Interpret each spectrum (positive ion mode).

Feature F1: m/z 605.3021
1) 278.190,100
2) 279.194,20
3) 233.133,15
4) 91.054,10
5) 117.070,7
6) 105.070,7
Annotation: Fragments with one fitting formula: 117.070 C9H9+, 105.070 C8H9+, 91.054 C7H7+. Elutes at 180 s.

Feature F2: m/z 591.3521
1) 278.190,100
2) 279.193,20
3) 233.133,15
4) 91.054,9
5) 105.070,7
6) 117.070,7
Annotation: Fragments with one fitting formula: 117.070 C9H9+, 105.070 C8H9+, 91.054 C7H7+. Elutes at 176 s.

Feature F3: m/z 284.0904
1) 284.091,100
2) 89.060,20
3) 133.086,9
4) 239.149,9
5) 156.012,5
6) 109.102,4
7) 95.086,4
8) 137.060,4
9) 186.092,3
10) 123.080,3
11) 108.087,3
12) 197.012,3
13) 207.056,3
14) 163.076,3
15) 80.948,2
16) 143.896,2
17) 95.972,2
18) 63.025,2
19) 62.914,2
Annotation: Fragments with one fitting formula: 109.102 C8H13+, 95.086 C7H11+, 89.060 C4H9O2+. Elutes at 180 s.

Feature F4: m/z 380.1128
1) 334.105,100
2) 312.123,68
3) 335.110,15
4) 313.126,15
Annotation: Formula candidates: C19H17F3NO4+, score 0.21. Elutes at 180 s.

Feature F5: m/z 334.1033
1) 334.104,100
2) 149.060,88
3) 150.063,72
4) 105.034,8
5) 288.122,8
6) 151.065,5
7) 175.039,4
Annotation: C18H17NNaO4+; most likely C18H17NO4 as [M+Na]+. No structure assigned. Another ion of the same compound would help confirm this. Estimated probability 0.87. Elutes at 180 s.

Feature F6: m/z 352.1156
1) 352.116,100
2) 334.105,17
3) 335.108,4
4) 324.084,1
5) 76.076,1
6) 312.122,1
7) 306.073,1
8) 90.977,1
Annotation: Precursor loses H2O to 334.105. Fragments: 334.105 C18H17NNaO4+, 324.084 C16H15NNaO5+, 306.073 C16H13NNaO4+, 76.076 C3H10NO+. C18H19NNaO5+; most likely C18H19NO5 as [M+Na]+. No structure assigned. Estimated probability 0.74. Elutes at 177 s.

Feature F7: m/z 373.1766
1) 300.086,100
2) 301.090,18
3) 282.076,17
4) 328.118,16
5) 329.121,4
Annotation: Precursor loses C2H7N to 328.118. Formula candidates: C20H25N2O5+, score 0.18. Elutes at 179 s.

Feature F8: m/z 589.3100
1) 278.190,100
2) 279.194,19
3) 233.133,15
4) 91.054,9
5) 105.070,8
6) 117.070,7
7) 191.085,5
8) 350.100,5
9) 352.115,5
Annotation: Fragments with one fitting formula: 117.070 C9H9+, 105.070 C8H9+, 91.054 C7H7+. Elutes at 179 s.

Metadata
Species: Homo sapiens
Instrument: Q Exactive
Run type: standard
Method: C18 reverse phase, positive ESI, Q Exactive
Extract: ethanol-water (9:1)
Repository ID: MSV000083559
